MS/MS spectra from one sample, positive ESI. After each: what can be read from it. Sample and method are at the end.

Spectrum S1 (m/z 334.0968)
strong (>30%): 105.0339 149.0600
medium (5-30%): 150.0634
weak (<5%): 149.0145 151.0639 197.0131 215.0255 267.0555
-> No annotation. Retention 7.2 min.

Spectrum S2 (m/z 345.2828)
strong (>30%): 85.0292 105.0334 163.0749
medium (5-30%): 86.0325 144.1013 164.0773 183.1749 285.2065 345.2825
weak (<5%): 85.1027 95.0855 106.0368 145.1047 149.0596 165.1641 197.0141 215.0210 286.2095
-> Ion formula probably C19H38NO4+. What was isolated is the M+1 isotope of that ion. (p = 0.76). Retention 5.7 min.

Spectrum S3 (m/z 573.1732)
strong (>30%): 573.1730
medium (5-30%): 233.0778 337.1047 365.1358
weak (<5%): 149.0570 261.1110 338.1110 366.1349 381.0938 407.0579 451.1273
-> Likely formula C30H30O10 ([M+Na]+, ion C30H30NaO10+). A better scan would help confirm this. (p = 0.71). Retention 6.7 min.
Chance of each structure for C30H30O10 [M+Na]+: 13% O=C(OCCOCCOC(=O)c1ccccc1C(=O)OCCOCCOC(=O)c1ccccc1)c1ccccc1 (in silico) | 87% something else
Peak assignments: 149.0570 C7H10NaO2+ | 233.0778 C11H14NaO4+ | 573.1730 precursor

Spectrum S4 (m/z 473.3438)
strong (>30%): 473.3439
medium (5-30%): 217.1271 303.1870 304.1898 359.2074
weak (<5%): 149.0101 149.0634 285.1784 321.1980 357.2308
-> Ion formula probably C26H49O7+. A better scan would help confirm this. Retention 7.3 min.

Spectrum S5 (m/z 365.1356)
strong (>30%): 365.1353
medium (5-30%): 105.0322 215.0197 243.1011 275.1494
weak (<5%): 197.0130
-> Ion formula probably C20H22NaO5+. A better scan would help confirm this. Retention 7.0 min.

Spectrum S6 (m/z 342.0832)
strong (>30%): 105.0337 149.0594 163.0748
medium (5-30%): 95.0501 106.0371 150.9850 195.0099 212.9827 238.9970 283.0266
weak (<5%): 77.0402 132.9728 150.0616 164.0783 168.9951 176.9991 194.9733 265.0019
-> Likely calcium adduct ion: CaC17H19N2OCl+. (p = 0.55). Retention 6.0 min.

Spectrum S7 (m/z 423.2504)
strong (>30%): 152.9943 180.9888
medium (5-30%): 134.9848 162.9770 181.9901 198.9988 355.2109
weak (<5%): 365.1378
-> [M+H]+ of C20H39O7P; best candidate, uncertain: dibutyl 2-dibutoxyphosphorylbutanedioate, CCCCOC(=O)CC(C(=O)OCCCC)P(=O)(OCCCC)OCCCC. A better scan would help confirm this. (p = 0.58). Retention 7.5 min.
Chance of each structure for C20H39O7P [M+H]+: 58% dibutyl 2-dibutoxyphosphorylbutanedioate, CCCCOC(=O)CC(C(=O)OCCCC)P(=O)(OCCCC)OCCCC | 42% something else
Peak assignments: 134.9848 C3H4O4P+ | 152.9943 C3H6O5P+ | 180.9888 C4H6O6P+ | 198.9988 C4H8O7P+

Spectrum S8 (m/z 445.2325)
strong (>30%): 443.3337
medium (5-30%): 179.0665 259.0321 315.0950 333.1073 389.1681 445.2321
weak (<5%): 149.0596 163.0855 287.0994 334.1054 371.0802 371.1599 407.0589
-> Ion formula probably C20H39NaO7P+. Some main peaks are unassigned, so the spectrum may be mixed. Retention 7.5 min.

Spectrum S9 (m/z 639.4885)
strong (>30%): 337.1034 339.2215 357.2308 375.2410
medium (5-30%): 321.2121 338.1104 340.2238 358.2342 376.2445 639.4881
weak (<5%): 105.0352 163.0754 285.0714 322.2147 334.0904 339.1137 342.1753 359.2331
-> Ion formula probably C36H67N2O7+. This spectrum alone may not be enough to confirm it. (p = 0.66). Retention 7.2 min.
Chance of each structure for C36H66N2O7 [M+H]+: 19% CC(C)CCCCCCCC=CCCC(=O)OC(CCCCCCCCCCC(C)C)CC(=O)NCC(=O)NC(CO)C(=O)O | 7% CCCCCC=CCCCCCCCC(=O)OC(CCCCCCCC)CCCCCCC(=O)NCC(=O)NC(CO)C(=O)O | 74% something else
Peak assignments: 357.2308 C19H33O6+ | 375.2410 C19H35O7+ | 639.4881 precursor

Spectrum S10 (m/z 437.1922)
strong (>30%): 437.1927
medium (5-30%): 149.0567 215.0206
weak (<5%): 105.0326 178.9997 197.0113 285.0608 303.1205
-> Ion formula probably C24H30NaO6+. A better scan would help confirm this. Retention 5.8 min.

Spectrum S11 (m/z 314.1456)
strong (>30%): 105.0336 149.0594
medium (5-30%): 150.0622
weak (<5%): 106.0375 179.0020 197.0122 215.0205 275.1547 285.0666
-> Unassigned. Retention 6.3 min.

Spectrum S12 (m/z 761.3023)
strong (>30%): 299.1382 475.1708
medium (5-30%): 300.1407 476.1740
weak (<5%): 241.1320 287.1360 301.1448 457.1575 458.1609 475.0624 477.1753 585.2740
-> Ion formula probably C39H45N4O12+. (p = 0.69). Retention 5.6 min.
Chance of each structure for C39H44N4O12 [M+H]+: 30% Bilirubin glucuronide, C=CC1=C(C)C(=Cc2[nH]c(Cc3[nH]c(C=C4NC(=O)C(C)=C4C=C)c(C)c3CCC(=O)O)c(CCC(=O)OC3OC(C(=O)O)C(O)C(O)C3O)c2C)NC1=O | 12% mono(glucosyluronic acid)bilirubin, C=CC1=C(C)C(=Cc2[nH]c(Cc3[nH]c(C=C4NC(=O)C(C)=C4C=C)c(C)c3CCC(=O)OC3OC(C(=O)O)C(O)C(O)C3O)c(CCC(=O)O)c2C)NC1=O | 8% C=CC1=C(C)C(=Cc2[nH]c(Cc3[nH]c(C=C4NC(=O)C(C)=C4C=C)c(C)c3CCC(=O)O)c(CCC(=O)OC3C(O)OC(C(=O)O)C(O)C3O)c2C)NC1=O | 50% something else

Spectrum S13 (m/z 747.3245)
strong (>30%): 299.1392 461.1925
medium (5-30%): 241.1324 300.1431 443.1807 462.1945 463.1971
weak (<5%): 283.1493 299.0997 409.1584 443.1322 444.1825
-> [M+H]+ of C39H46N4O11; a weak lead is C=CC1=C(C)C(=Cc2[nH]c(Cc3[nH]c(C=C4NC(=O)C(C)=C4C=C)c(C)c3CCC(=O)OCC3OC(O)C(O)C(O)C3O)c(CCC(=O)O)c2C)NC1=O or something close to it. (p = 0.52). Retention 5.6 min.
Chance of each structure for C39H46N4O11 [M+H]+: 8% C=CC1=C(C)C(=Cc2[nH]c(Cc3[nH]c(C=C4NC(=O)C(C)=C4C=C)c(C)c3CCC(=O)OCC3OC(O)C(O)C(O)C3O)c(CCC(=O)O)c2C)NC1=O | 8% C=CC1=C(C)C(=Cc2[nH]c(Cc3[nH]c(C=C4NC(=O)C(C)=C4C=C)c(C)c3CCC(=O)O)c(CCC(=O)OC3OC(CO)C(O)C(O)C3O)c2C)NC1=O | 3% C=CC1=C(C)C(=Cc2[nH]c(Cc3[nH]c(C=C4NC(=O)C(C)=C4C=C)c(C)c3CCC(=O)O)c(CCC(=O)OC3C(O)OC(CO)C(O)C3O)c2C)NC1=O (in silico) | 81% something else
Peak assignments: 299.1392 C17H19N2O3+

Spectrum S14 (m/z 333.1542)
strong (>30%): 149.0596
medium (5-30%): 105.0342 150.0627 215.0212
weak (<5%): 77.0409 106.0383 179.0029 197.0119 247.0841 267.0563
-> [M+NH4]+ of C18H18O5, probably Diethylene glycol dibenzoate, O=C(OCCOCCOC(=O)c1ccccc1)c1ccccc1. What was isolated is the M+1 isotope of that ion. (p = 0.77). Retention 6.2 min.

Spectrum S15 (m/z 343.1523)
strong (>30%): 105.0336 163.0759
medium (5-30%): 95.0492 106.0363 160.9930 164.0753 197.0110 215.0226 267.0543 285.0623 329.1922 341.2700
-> [M+H]+ of C20H22O5; best candidate, uncertain: Di(propylene glycol) dibenzoate, CC(COCC(C)OC(=O)c1ccccc1)OC(=O)c1ccccc1. Class: Benzene and substituted derivatives. A better scan would help confirm this. (p = 0.57). Retention 7.4 min.
Chance of each structure for C20H22O5 [M+H]+: 57% Di(propylene glycol) dibenzoate, CC(COCC(C)OC(=O)c1ccccc1)OC(=O)c1ccccc1 | 13% 2-(2-benzoyloxypropoxy)propyl benzoate, CC(COC(=O)c1ccccc1)OCC(C)OC(=O)c1ccccc1 | 10% 3-(3-benzoyloxypropoxy)propyl benzoate, O=C(OCCCOCCCOC(=O)c1ccccc1)c1ccccc1 | 5% 2-(1-benzoyloxypropan-2-yloxy)propyl benzoate, CC(COC(=O)c1ccccc1)OC(C)COC(=O)c1ccccc1 | 15% something else
Peak assignments: 95.0492 C6H7O+ | 105.0336 C7H5O+ | 163.0759 C10H11O2+ (loss of C10H12O3)

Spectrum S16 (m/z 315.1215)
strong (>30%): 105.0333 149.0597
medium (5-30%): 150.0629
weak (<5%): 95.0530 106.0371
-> [M+H]+ of C18H18O5, probably Diethylene glycol dibenzoate, O=C(OCCOCCOC(=O)c1ccccc1)c1ccccc1. A better scan would help confirm this. (p = 0.81). Retention 7.9 min.
Chance of each structure for C18H18O5 [M+H]+: 81% Diethylene glycol dibenzoate, O=C(OCCOCCOC(=O)c1ccccc1)c1ccccc1 | 19% something else
Peak assignments: 105.0333 C7H5O+ benzoyl | 149.0597 C9H9O2+ (loss of C9H10O3)

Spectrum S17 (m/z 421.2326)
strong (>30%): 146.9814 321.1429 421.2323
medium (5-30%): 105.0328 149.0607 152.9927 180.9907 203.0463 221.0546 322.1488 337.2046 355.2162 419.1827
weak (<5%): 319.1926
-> [M+Na]+ of C18H39O7P; probably Tri(butoxyethyl)phosphate, CCCCOCCOP(=O)(OCCOCCCC)OCCOCCCC or a near isomer. Class: Organic phosphoric acids and derivatives. (p = 0.70). Retention 6.8 min.
Chance of each structure for C18H39O7P [M+Na]+: 45% Tri(butoxyethyl)phosphate, CCCCOCCOP(=O)(OCCOCCCC)OCCOCCCC | 16% tris[2-(2-methylpropoxy)ethyl] phosphate, CC(C)COCCOP(=O)(OCCOCC(C)C)OCCOCC(C)C | 6% tris[2-[(2-methylpropan-2-yl)oxy]ethyl] phosphate, CC(C)(C)OCCOP(=O)(OCCOC(C)(C)C)OCCOC(C)(C)C | 4% tris[1-(2-methylpropoxy)ethyl] phosphate, CC(C)COC(C)OP(=O)(OC(C)OCC(C)C)OC(C)OCC(C)C | 29% something else
Peak assignments: 146.9814 C2H5NaO4P+ | 149.0607 C9H9O2+ | 152.9927 CH7NaO5P+ | 221.0546 C6H15NaO5P+ | 321.1429 C12H27NaO6P+ (loss of C6H12O) | 421.2323 precursor

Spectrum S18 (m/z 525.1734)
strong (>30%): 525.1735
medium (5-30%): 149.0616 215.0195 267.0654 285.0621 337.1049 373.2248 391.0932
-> Likely formula C26H30O10 ([M+Na]+, ion C26H30NaO10+). This ion alone may not settle the call. (p = 0.89). Retention 6.2 min.
Peak assignments: 149.0616 C9H9O2+ | 215.0195 C8H7O7+ | 285.0621 C12H13O8+ | 525.1735 precursor

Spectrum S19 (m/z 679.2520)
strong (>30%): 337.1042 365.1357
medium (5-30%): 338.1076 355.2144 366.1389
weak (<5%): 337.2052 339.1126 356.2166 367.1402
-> Ranked ion formulas (unconfirmed): C40H39O10+, score 0.14. Retention 6.7 min.

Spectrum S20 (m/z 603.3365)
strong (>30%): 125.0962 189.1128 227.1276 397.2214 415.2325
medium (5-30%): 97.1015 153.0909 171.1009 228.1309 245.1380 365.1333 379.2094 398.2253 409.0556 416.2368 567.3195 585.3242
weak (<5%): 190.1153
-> Ion formula probably C30H51O12+. Retention 5.8 min.
Peak assignments: 97.1015 C7H13+ | 125.0962 C8H13O+ | 153.0909 C9H13O2+ | 171.1009 C9H15O3+ | 189.1128 C9H17O4+ | 227.1276 C12H19O4+ | 245.1380 C12H21O5+ | 379.2094 C21H31O6+ | 397.2214 C21H33O7+ | 415.2325 C21H35O8+ (loss of C9H16O4) | 567.3195 C30H47O10+ (loss of 2 H2O) | 585.3242 C30H49O11+ (loss of H2O)

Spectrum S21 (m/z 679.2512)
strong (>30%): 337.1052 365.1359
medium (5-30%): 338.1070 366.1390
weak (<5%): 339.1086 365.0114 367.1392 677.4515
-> Ranked ion formulas (unconfirmed): C40H39O10+, score 0.11. Retention 7.3 min.

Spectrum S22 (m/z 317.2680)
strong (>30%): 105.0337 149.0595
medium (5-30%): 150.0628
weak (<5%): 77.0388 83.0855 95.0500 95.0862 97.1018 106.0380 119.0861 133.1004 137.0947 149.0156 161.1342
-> Likely formula C18H36O4 ([M+H]+, ion C18H37O4+). Retention 5.6 min.

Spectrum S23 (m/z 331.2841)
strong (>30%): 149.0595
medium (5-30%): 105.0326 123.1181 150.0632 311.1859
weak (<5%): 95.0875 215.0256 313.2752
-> Composition C19H39O4+; not identified further. Retention 7.9 min.

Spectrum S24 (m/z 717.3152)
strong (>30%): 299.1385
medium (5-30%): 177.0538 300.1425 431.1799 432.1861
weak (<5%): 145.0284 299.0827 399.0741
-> [M+H]+ of C38H44N4O10; a weak lead is C=CC1=C(C)C(=Cc2[nH]c(Cc3[nH]c(C=C4NC(=O)C(C)=C4C=C)c(C)c3CCC(=O)O)c(CCC(=O)OC3OCC(O)C(O)C3O)c2C)NC1=O or something close to it. (p = 0.55). Retention 5.8 min.
Chance of each structure for C38H44N4O10 [M+H]+: 55% C=CC1=C(C)C(=Cc2[nH]c(Cc3[nH]c(C=C4NC(=O)C(C)=C4C=C)c(C)c3CCC(=O)O)c(CCC(=O)OC3OCC(O)C(O)C3O)c2C)NC1=O | 45% something else
Peak assignments: 177.0538 C10H9O3+

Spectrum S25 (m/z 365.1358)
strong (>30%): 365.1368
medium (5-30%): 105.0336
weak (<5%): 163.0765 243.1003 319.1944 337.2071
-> Likely formula C20H22O5 ([M+Na]+, ion C20H22NaO5+). A better scan would help confirm this. (p = 0.88). Retention 8.1 min.
Chance of each structure for C20H22O5 [M+Na]+: 18% Di(propylene glycol) dibenzoate, CC(COCC(C)OC(=O)c1ccccc1)OC(=O)c1ccccc1 | 14% 2-(2-benzoyloxypropoxy)propyl benzoate, CC(COC(=O)c1ccccc1)OCC(C)OC(=O)c1ccccc1 | 6% 1-(1-benzoyloxypropoxy)propyl benzoate, CCC(OC(=O)c1ccccc1)OC(CC)OC(=O)c1ccccc1 | 3% 3-(3-benzoyloxypropoxy)propyl benzoate, O=C(OCCCOCCCOC(=O)c1ccccc1)c1ccccc1 | 59% something else
Peak assignments: 105.0336 C7H5O+ | 163.0765 C10H11O2+ | 365.1368 precursor

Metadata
Organism or sample type: Homo sapiens
Instrument: maXis
Preparation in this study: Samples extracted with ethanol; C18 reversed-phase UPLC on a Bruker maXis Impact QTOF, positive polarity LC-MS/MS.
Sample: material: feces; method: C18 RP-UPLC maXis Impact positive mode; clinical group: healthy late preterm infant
